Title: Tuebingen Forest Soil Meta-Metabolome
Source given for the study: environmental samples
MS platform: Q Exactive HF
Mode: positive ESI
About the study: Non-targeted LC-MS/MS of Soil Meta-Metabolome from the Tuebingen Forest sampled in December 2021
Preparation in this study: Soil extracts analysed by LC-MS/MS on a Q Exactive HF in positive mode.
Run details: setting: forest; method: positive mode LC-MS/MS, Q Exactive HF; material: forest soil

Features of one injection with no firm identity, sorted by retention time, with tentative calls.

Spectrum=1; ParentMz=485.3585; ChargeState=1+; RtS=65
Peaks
MZ=74.0971|INT=38 / MZ=81.0703|INT=48 = C6H9+ / MZ=84.0812|INT=120 = C5H10N+ / MZ=102.0917|INT=999 = C5H12NO+ / MZ=103.0951|INT=63 / MZ=123.1170|INT=72 = C9H15+ / MZ=128.1073|INT=73 = C7H14NO+ / MZ=184.1696|INT=352 = C11H22NO+ / MZ=185.1726|INT=40 / MZ=202.1076|INT=100 = C9H16NO4+
MZ=224.2561|INT=36 / MZ=302.1957|INT=100 / MZ=385.2678|INT=58 / MZ=485.3576|INT=315 = C26H49N2O6+ precursor
Call: Tentatively CC1(C)CC(OC(=O)CCC(=O)OC2CC(C)(C)N(CCO)C(C)(C)C2)CC(C)(C)N1CCO or a related isomer (C26H48N2O6, [M+H]+). Estimated probability 0.52.
Candidates for C26H48N2O6 [M+H]+, with the chance of each: CC1(C)CC(OC(=O)CCC(=O)OC2CC(C)(C)N(CCO)C(C)(C)C2)CC(C)(C)N1CCO 0.39; CCON1C(C)(C)CC(OC(=O)CCC(=O)OC2CC(C)(C)N(OCC)C(C)(C)C2)CC1(C)C 0.06; not listed 0.55

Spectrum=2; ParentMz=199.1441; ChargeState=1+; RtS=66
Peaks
MZ=55.9351|INT=104 / MZ=74.0970|INT=667 = C4H12N+ / MZ=95.0859|INT=183 = C7H11+ / MZ=97.1015|INT=91 = C7H13+ / MZ=99.0445|INT=273 = C5H7O2+ / MZ=100.0760|INT=224 = C5H10NO+ (C5H9NO lost) / MZ=120.0577|INT=222 = C8H8O+• / MZ=128.9511|INT=144 / MZ=135.0806|INT=96 = C9H11O+ (CH8N2O lost) / MZ=140.1070|INT=999 = C8H14NO+ (C2H5NO lost)
MZ=141.1105|INT=87 / MZ=146.9618|INT=90 / MZ=157.1335|INT=282 = C8H17N2O+ (C2H2O lost) / MZ=176.9727|INT=212
Call: Ion formula probably C10H19N2O2+. Estimated probability 0.87.

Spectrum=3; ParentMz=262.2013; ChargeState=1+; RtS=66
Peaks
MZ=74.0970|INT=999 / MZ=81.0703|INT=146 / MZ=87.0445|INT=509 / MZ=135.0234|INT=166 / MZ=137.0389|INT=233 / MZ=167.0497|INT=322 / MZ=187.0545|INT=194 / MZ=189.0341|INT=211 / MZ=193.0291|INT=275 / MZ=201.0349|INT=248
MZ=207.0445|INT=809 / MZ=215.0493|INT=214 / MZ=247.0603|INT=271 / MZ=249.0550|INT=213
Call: Ion formula probably C13H28NO4+. Some main peaks are unassigned, so the spectrum may be mixed.

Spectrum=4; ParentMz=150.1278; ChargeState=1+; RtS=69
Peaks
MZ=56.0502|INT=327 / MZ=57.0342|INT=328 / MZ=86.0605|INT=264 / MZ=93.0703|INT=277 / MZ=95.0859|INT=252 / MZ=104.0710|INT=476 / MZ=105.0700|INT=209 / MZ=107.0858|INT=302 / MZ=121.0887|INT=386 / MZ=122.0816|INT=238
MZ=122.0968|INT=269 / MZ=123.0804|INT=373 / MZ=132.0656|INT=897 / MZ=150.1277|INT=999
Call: Ion formula probably C10H16N+. Some main peaks are unassigned, so the spectrum may be mixed.

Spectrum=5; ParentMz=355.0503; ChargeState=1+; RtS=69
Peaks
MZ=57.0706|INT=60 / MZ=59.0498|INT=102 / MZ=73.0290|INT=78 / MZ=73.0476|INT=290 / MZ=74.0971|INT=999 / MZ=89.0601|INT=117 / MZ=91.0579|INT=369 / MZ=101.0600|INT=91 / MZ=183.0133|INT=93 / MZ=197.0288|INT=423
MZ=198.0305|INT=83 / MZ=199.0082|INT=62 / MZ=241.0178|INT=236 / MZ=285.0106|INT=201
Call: Fragments with one fitting formula: 101.0600 C5H9O2+, 89.0601 C4H9O2+, 74.0971 C4H12N+, 73.0290 C3H5O2+, 59.0498 C3H7O+.

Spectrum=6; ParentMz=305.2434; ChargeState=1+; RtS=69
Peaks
MZ=57.0707|INT=103 = C4H9+ / MZ=74.0971|INT=999 = C4H12N+ / MZ=81.0705|INT=72 = C6H9+ / MZ=96.0811|INT=89 = C6H10N+ / MZ=97.0652|INT=66 = C6H9O+ / MZ=101.0601|INT=123 = C5H9O2+ / MZ=114.0918|INT=171 = C6H12NO+ / MZ=156.1022|INT=204 = C8H14NO2+ / MZ=194.9667|INT=76 / MZ=210.9481|INT=139
MZ=221.0342|INT=80 / MZ=224.2514|INT=67 / MZ=244.9587|INT=94 / MZ=262.9792|INT=66
Call: Ion formula probably C15H33N2O4+. Another ion of the same compound would help confirm this. Estimated probability 0.69.

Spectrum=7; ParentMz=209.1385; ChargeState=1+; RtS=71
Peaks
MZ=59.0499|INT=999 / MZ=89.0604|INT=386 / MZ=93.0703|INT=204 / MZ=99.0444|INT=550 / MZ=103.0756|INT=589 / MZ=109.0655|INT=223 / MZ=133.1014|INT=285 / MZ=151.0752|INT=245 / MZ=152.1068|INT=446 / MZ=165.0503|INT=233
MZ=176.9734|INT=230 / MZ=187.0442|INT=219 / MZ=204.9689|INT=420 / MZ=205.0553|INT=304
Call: Fragments with one fitting formula: 103.0756 C5H11O2+, 89.0604 C4H9O2+.

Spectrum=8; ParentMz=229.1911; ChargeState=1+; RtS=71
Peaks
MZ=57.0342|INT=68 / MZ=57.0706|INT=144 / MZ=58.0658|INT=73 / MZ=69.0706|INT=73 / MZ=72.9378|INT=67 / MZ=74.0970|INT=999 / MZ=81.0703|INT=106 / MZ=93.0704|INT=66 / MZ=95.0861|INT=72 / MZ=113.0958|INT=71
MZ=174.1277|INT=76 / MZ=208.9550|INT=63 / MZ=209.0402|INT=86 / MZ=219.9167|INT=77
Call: Ranked ion formulas (unconfirmed): C12H25N2O2+, score 0.17. Fragments with one fitting formula: 95.0861 C7H11+, 81.0703 C6H9+, 74.0970 C4H12N+.

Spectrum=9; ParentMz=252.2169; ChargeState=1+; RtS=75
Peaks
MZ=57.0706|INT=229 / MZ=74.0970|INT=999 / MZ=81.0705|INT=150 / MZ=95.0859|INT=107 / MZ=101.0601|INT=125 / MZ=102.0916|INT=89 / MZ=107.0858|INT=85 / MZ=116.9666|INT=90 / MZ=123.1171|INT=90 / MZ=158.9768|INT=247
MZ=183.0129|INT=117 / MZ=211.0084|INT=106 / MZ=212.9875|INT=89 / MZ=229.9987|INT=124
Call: Fragments with one fitting formula: 74.0970 C4H12N+.

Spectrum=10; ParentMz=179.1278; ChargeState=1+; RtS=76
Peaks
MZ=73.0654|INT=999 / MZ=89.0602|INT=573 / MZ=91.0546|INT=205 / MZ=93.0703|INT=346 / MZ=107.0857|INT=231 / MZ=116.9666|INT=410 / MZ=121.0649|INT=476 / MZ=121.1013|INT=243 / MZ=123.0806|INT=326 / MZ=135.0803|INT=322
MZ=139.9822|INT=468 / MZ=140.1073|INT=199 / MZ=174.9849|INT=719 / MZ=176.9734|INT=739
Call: Ion formula probably C8H19O4+.

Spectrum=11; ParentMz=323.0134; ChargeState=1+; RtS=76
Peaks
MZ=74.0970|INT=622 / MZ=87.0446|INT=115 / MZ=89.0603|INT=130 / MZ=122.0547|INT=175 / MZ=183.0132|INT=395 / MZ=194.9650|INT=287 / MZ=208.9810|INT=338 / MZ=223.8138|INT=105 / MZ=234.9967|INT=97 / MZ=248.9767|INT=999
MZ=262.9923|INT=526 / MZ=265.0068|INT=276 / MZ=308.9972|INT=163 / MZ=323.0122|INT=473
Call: Mass differences fit C2H4O2 to 262.9923. Fragments with one fitting formula: 89.0603 C4H9O2+, 87.0446 C4H7O2+, 74.0970 C4H12N+.

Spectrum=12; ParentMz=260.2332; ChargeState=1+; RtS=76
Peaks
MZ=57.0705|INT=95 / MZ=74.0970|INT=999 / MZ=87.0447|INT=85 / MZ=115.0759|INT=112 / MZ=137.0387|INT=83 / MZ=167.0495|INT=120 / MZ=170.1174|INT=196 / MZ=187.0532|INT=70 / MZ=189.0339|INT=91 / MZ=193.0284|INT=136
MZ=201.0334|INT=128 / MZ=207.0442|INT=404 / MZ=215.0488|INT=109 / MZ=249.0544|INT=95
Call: Fragments with one fitting formula: 115.0759 C6H11O2+, 87.0447 C4H7O2+, 74.0970 C4H12N+, 57.0705 C4H9+.

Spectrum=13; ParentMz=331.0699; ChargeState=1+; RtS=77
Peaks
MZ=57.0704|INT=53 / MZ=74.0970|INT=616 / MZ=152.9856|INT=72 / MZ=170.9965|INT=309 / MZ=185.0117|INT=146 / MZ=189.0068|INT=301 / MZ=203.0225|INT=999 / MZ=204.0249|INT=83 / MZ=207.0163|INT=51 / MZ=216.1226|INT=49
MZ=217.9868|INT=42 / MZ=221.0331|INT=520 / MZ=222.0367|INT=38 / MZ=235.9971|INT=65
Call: Mass differences fit C6H10O4 to 185.0117. Fragments with one fitting formula: 74.0970 C4H12N+, 57.0704 C4H9+.

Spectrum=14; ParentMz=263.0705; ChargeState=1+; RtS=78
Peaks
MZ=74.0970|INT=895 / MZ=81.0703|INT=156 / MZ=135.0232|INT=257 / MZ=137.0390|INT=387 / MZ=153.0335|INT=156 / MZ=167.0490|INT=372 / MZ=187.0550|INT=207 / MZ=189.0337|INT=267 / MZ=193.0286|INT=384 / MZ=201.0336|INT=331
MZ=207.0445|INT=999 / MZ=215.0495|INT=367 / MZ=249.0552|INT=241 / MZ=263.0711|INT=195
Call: Fragments with one fitting formula: 81.0703 C6H9+, 74.0970 C4H12N+.

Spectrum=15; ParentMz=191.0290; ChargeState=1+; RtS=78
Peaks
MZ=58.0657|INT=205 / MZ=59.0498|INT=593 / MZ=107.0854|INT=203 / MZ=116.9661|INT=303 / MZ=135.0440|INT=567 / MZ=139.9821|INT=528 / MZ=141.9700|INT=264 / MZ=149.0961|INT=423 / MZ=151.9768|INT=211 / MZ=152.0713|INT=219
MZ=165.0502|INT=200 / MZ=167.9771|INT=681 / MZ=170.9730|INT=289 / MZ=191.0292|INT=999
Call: Unassigned.
